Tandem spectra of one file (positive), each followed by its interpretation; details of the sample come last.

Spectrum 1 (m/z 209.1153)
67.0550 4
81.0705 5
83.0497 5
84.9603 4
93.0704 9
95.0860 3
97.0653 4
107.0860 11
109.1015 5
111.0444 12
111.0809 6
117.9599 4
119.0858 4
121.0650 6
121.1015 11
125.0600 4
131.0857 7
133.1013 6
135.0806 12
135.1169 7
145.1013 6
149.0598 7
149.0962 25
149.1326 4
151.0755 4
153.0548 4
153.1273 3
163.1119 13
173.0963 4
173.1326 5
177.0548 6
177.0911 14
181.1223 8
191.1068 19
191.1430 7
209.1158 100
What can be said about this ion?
Best ion formula, uncertain: C10H18NaO3+. (p = 0.88). tR 6.9 min.
Peaks: 209.1158 precursor | 149.0962 C10H13O+ loss of H5NaO2 | 135.1169 C10H15+ loss of H3NaO3 | 135.0806 C9H11O+ loss of CH7NaO2 | 133.1013 C10H13+ loss of H5NaO3 | 131.0857 C10H11+ loss of H7NaO3 | 125.0600 C7H9O2+ loss of C3H9NaO | 121.1015 C9H13+ loss of CH5NaO3 | 121.0650 C8H9O+ loss of C2H9NaO2 | 119.0858 C9H11+ loss of CH7NaO3 | 111.0809 C7H11O+ loss of C3H7NaO2 | 111.0444 C6H7O2+ loss of C4H11NaO | 109.1015 C8H13+ | 107.0860 C8H11+ | 97.0653 C6H9O+ | 95.0860 C7H11+ | 93.0704 C7H9+ | 83.0497 C5H7O+ | 81.0705 C6H9+ | 67.0550 C5H7+

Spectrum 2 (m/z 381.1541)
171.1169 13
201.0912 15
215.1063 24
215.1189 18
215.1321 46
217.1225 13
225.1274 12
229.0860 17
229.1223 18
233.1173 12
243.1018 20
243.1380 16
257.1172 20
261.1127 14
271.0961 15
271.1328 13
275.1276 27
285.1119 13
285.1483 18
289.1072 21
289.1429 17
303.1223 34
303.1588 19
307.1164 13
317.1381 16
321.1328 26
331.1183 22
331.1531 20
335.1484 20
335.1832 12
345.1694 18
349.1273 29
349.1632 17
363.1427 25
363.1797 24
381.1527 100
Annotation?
Neutral losses: CH2O2 to 335.1484, C2H4O2 to 321.1328, CH2O2 + H2O to 317.1381, C6H12O6 to 201.0912. Fragments with one fitting formula: 171.1169 C13H15+. No confident formula. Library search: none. tR 6.9 min.

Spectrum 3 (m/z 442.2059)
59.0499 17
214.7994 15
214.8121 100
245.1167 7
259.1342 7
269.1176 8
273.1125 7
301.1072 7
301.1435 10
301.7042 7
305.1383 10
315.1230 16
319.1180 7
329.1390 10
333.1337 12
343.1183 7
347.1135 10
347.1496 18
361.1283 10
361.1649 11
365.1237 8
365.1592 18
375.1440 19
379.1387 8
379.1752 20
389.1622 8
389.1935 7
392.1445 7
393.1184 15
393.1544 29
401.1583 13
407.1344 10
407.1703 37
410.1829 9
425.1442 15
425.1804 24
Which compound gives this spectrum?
C21H32NO9+; most likely C21H28O9 as [M+NH4]+. No structure assigned. This scan alone may not settle the call. (p = 0.86). tR 6.9 min.
Peaks: 425.1804 C21H29O9+ loss of NH3 | 410.1829 C20H28NO8+ loss of CH4O | 407.1703 C21H27O8+ loss of H2O + NH3 | 393.1544 C20H25O8+ loss of CH7NO | 379.1752 C20H27O7+ loss of CH5NO2 | 379.1387 C19H23O8+ loss of C2H9NO | 375.1440 C20H23O7+ loss of CH9NO2 | 365.1592 C19H25O7+ loss of C2H7NO2 | 365.1237 C18H21O8+ loss of C3H11NO | 361.1649 C20H25O6+ loss of CH7NO3 | 361.1283 C19H21O7+ loss of C2H11NO2 | 347.1496 C19H23O6+ loss of C2H9NO3 | 347.1135 C18H19O7+ loss of C3H13NO2 | 343.1183 C19H19O6+ loss of C2H13NO3 | 333.1337 C18H21O6+ | 329.1390 C19H21O5+ | 315.1230 C18H19O5+ | 305.1383 C17H21O5+ | 301.1435 C18H21O4+ | 259.1342 C16H19O3+ | 59.0499 C3H7O+

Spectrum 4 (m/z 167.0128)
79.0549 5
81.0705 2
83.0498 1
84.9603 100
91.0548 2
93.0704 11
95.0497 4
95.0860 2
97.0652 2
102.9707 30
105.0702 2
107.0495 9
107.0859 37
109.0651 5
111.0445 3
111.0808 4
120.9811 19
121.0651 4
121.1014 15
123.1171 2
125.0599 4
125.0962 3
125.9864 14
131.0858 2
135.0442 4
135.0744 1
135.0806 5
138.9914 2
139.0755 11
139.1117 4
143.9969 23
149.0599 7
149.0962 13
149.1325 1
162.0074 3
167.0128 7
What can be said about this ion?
Likely calcium adduct ion: CaC5H7N2O2+. (p = 0.54). tR 6.9 min.

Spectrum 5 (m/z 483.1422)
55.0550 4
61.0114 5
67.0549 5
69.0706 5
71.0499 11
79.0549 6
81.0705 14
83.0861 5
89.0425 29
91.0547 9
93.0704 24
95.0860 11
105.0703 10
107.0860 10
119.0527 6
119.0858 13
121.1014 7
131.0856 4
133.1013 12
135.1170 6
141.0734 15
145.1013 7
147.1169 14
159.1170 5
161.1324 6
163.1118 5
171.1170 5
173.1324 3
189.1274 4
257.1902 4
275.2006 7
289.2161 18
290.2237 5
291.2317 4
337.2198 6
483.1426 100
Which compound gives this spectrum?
Fragments with one fitting formula: 173.1324 C13H17+, 171.1170 C13H15+, 163.1118 C11H15O+, 161.1324 C12H17+, 159.1170 C12H15+, 147.1169 C11H15+, 145.1013 C11H13+, 135.1170 C10H15+, 133.1013 C10H13+, 131.0856 C10H11+, 121.1014 C9H13+, 119.0858 C9H11+, 107.0860 C8H11+, 105.0703 C8H9+, 95.0860 C7H11+, 93.0704 C7H9+, 91.0547 C7H7+, 83.0861 C6H11+, 81.0705 C6H9+. Often a marker: 91.0547 (benzyl or tropylium); isomers are possible. No confident formula. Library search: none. tR 6.9 min.

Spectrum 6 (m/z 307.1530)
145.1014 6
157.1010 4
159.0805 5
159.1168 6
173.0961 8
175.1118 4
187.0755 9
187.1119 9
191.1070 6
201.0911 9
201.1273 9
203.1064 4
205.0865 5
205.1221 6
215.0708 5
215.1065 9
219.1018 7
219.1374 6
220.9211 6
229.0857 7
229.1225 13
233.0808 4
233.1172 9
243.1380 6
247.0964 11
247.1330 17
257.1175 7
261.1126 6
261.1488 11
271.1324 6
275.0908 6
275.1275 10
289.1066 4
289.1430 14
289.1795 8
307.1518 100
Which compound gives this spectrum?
Neutral losses: H2O to 289.1430, CH4O to 275.1275, CH2O2 to 261.1488, C2H4O2 to 247.1330. Ranked ion formulas (unconfirmed): C17H23O5+ 0.78. If right, neutral C17H22O5, [M+H]+. Under C17H23O5+: main product ions: 289.1430 C17H21O4+, 275.1275 C16H19O4+, 271.1324 C17H19O3+, 261.1488 C16H21O3+, 261.1126 C15H17O4+, 257.1175 C16H17O3+, 247.1330 C15H19O3+, 247.0964 C14H15O4+, 243.1380 C16H19O2+, 233.1172 C14H17O3+, 233.0808 C13H13O4+, 229.1225 C15H17O2+, 229.0857 C14H13O3+, 219.1374 C14H19O2+, 219.1018 C13H15O3+, 215.1065 C14H15O2+, 205.1221 C13H17O2+, 205.0865 C12H13O3+, 203.1064 C13H15O2+, 201.1273 C14H17O+, 201.0911 C13H13O2+, 191.1070 C12H15O2+, 187.1119 C13H15O+, 187.0755 C12H11O2+, 175.1118 C12H15O+, 173.0961 C12H13O+, 159.1168 C12H15+, 159.0805 C11H11O+, 157.1010 C12H13+, 145.1014 C11H13+. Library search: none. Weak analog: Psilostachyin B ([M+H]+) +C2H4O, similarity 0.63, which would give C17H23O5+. tR 7.0 min.

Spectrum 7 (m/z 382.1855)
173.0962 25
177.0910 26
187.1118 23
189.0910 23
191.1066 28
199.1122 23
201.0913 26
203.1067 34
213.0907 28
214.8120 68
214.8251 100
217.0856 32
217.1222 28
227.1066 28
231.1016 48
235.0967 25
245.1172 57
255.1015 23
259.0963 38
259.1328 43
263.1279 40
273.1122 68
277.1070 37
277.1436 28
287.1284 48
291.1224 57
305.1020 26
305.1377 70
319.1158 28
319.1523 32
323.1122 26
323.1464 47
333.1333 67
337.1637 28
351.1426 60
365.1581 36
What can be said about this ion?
C19H28NO7+; most likely C19H24O7 as [M+NH4]+. No structure assigned. (p = 0.78). tR 7.1 min.
Peaks: 333.1333 C18H21O6+ loss of CH7NO | 305.1020 C16H17O6+ loss of C3H11NO | 291.1224 C16H19O5+ loss of C3H9NO2 | 287.1284 C17H19O4+ loss of C2H9NO3 | 277.1436 C16H21O4+ | 277.1070 C15H17O5+ | 273.1122 C16H17O4+ | 263.1279 C15H19O4+ | 259.1328 C16H19O3+ | 255.1015 C16H15O3+ | 245.1172 C15H17O3+ | 235.0967 C13H15O4+ | 231.1016 C14H15O3+ | 217.1222 C14H17O2+ | 217.0856 C13H13O3+ | 203.1067 C13H15O2+ | 201.0913 C13H13O2+ | 199.1122 C14H15O+ | 191.1066 C12H15O2+ | 189.0910 C12H13O2+ | 187.1118 C13H15O+ | 177.0910 C11H13O2+ | 173.0962 C12H13O+
Possible structures for C19H24O7 [M+NH4]+ (probability): C=C1C(OC(C)=O)CC(O)C2(C)CCC3=C(COC(C)=O)C(=O)OC3C12 18% | not listed 82%

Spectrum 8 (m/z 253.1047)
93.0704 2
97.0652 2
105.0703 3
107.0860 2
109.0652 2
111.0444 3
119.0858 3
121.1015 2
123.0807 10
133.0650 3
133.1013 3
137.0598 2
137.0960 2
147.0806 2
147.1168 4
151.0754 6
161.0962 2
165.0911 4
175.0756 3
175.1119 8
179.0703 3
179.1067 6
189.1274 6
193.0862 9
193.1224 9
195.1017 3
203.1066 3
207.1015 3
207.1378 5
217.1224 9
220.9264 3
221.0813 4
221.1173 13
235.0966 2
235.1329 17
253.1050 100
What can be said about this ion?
C11H18NaO5+; most likely C11H18O5 as [M+Na]+. No structure assigned. (p = 0.85). tR 6.9 min.
Peaks: 253.1050 precursor | 195.1017 C11H15O3+ loss of H3NaO2 | 193.0862 C11H13O3+ loss of H5NaO2 | 179.1067 C11H15O2+ loss of H3NaO3 | 179.0703 C10H11O3+ loss of CH7NaO2 | 175.0756 C11H11O2+ loss of H7NaO3 | 165.0911 C10H13O2+ loss of CH5NaO3 | 161.0962 C11H13O+ loss of H5NaO4 | 151.0754 C9H11O2+ | 147.0806 C10H11O+ | 137.0960 C9H13O+ | 137.0598 C8H9O2+ | 133.1013 C10H13+ | 133.0650 C9H9O+ | 123.0807 C8H11O+ | 121.1015 C9H13+ | 119.0858 C9H11+ | 111.0444 C6H7O2+ | 109.0652 C7H9O+ | 107.0860 C8H11+ | 105.0703 C8H9+ | 97.0652 C6H9O+ | 93.0704 C7H9+

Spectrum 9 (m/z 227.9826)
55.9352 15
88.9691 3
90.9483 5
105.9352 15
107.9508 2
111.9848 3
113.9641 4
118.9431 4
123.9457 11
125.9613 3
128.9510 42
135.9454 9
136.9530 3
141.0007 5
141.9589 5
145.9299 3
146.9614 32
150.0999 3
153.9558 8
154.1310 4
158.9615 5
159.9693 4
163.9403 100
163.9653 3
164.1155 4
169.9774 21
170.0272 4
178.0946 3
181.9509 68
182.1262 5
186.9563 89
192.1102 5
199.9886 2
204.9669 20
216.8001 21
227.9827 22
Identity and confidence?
Reads as inorganic or metal-containing ion. (p = 0.80). tR 6.9 min.

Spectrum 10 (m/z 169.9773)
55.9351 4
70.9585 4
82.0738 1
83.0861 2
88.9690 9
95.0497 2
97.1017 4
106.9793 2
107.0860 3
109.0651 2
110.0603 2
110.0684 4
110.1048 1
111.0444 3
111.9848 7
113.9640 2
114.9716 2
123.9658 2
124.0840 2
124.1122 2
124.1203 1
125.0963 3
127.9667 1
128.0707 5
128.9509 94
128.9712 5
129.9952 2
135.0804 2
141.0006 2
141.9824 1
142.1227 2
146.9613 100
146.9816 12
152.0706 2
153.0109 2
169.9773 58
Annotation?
Reads as inorganic or metal-containing ion. (p = 0.80). tR 6.9 min.

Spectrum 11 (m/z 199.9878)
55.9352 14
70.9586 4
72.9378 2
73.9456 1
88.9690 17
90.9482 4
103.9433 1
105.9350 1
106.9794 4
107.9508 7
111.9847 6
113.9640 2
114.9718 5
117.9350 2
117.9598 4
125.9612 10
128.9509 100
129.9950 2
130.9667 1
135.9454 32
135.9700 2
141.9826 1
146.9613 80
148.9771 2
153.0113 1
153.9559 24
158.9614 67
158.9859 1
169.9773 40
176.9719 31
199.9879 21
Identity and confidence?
Reads as inorganic or metal-containing ion. (p = 0.80). tR 7.1 min.

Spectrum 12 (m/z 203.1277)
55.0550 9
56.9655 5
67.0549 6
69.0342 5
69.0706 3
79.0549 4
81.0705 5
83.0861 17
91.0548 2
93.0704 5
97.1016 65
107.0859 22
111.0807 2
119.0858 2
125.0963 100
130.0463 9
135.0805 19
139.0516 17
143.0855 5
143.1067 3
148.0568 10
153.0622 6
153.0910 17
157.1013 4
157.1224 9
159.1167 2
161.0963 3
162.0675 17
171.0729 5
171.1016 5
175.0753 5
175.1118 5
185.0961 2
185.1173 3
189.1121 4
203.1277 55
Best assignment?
[M+H]+ of C10H18O4; best candidate, uncertain: COC(=O)CCCCCCCC(=O)O. (p = 0.64). tR 6.9 min.
Peaks: 203.1277 precursor | 189.1121 C9H17O4+ loss of CH2 | 171.1016 C9H15O3+ loss of CH4O | 157.1224 C9H17O2+ loss of CH2O2 | 153.0910 C9H13O2+ loss of CH6O2 | 135.0805 C9H11O+ loss of CH8O3 | 125.0963 C8H13O+ loss of C2H6O3 | 107.0859 C8H11+ loss of C2H8O4 | 97.1016 C7H13+ | 93.0704 C7H9+ | 83.0861 C6H11+ | 81.0705 C6H9+ | 79.0549 C6H7+ | 69.0342 C4H5O+ | 67.0549 C5H7+ | 55.0550 C4H7+
Possible structures for C10H18O4 [M+H]+ (probability): COC(=O)CCCCCCCC(=O)O 64% | Sebacic acid, O=C(O)CCCCCCCCC(=O)O 9% | not listed 27%

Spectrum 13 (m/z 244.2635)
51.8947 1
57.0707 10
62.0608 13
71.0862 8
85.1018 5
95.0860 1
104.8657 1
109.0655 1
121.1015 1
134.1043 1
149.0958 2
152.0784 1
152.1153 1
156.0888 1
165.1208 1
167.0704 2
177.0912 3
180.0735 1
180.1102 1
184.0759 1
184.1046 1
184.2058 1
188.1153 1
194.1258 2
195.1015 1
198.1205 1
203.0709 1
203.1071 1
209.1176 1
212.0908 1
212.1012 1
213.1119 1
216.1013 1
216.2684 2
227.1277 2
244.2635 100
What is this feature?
C15H34NO+; most likely C15H33NO as [M+H]+. No structure assigned. (p = 0.80). tR 6.9 min.
Peaks: 244.2635 precursor | 184.2058 C12H26N+ loss of C3H8O | 95.0860 C7H11+ | 85.1018 C6H13+ | 71.0862 C5H11+ | 62.0608 C2H8NO+ | 57.0707 C4H9+
Possible structures for C15H33NO [M+H]+ (probability): 2-(tridecan-2-ylamino)ethanol, CCCCCCCCCCCC(C)NCCO 14% | not listed 86%

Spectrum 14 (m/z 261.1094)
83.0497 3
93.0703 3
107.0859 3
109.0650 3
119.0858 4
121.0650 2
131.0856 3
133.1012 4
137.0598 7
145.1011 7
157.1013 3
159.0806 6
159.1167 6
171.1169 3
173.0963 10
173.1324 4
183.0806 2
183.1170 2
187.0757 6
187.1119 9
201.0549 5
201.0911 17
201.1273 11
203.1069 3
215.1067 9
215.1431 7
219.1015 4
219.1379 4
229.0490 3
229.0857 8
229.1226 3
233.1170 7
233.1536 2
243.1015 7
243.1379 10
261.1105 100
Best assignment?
Best ion formula, uncertain: C13H18NaO4+. (p = 0.60). tR 7.0 min.
Peaks: 261.1105 precursor | 219.1015 C13H15O3+ loss of H3NaO | 203.1069 C13H15O2+ loss of H3NaO2 | 201.0911 C13H13O2+ loss of H5NaO2 | 187.1119 C13H15O+ loss of H3NaO3 | 187.0757 C12H11O2+ loss of CH7NaO2 | 183.0806 C13H11O+ loss of H7NaO3 | 173.0963 C12H13O+ loss of CH5NaO3 | 159.1167 C12H15+ | 159.0806 C11H11O+ | 157.1013 C12H13+ | 145.1011 C11H13+ | 137.0598 C8H9O2+ | 133.1012 C10H13+ | 131.0856 C10H11+ | 121.0650 C8H9O+ | 119.0858 C9H11+ | 109.0650 C7H9O+ | 107.0859 C8H11+ | 93.0703 C7H9+ | 83.0497 C5H7O+

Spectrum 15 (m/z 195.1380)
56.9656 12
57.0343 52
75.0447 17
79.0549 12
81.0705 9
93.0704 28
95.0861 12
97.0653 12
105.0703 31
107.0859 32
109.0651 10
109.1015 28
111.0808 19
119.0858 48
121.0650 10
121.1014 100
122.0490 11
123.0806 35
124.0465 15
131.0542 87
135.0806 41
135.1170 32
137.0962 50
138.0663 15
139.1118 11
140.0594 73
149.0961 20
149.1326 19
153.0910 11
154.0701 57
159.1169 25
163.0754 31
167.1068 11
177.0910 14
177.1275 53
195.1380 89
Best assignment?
C12H19O2+; most likely C12H18O2 as [M+H]+. No structure assigned. (p = 0.71). tR 6.9 min.
Peaks: 195.1380 precursor | 177.1275 C12H17O+ loss of H2O | 167.1068 C10H15O2+ loss of C2H4 | 159.1169 C12H15+ loss of 2 H2O | 153.0910 C9H13O2+ loss of C3H6 | 149.1326 C11H17+ loss of CH2O2 | 149.0961 C10H13O+ loss of C2H6O | 139.1118 C9H15O+ loss of C3H4O | 137.0962 C9H13O+ loss of C3H6O | 135.1170 C10H15+ loss of C2H4O2 | 135.0806 C9H11O+ loss of C3H8O | 123.0806 C8H11O+ loss of C4H8O | 121.1014 C9H13+ loss of C3H6O2 | 121.0650 C8H9O+ loss of C4H10O | 119.0858 C9H11+ loss of C3H8O2 | 111.0808 C7H11O+ loss of C5H8O | 109.1015 C8H13+ loss of C4H6O2 | 109.0651 C7H9O+ loss of C5H10O | 107.0859 C8H11+ loss of C4H8O2 | 105.0703 C8H9+ loss of C4H10O2 | 97.0653 C6H9O+ loss of C6H10O | 95.0861 C7H11+ | 93.0704 C7H9+ | 81.0705 C6H9+ | 79.0549 C6H7+ | 75.0447 C3H7O2+ | 57.0343 C3H5O+

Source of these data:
Source given for the study: environmental samples
Study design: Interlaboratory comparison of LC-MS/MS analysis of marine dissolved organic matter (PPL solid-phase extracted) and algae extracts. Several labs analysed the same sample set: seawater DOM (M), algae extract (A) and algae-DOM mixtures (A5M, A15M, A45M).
Preparation in this study: PPL solid-phase extraction of DOM; reversed-phase LC-MS/MS, mostly positive mode, on Orbitrap instruments (Q Exactive, Q Exactive HF, LTQ Orbitrap Elite, ID-X).
This injection: method: laboratory 8; material: algae extract 15% in marine DOM; extract: PPL solid-phase extraction
Project: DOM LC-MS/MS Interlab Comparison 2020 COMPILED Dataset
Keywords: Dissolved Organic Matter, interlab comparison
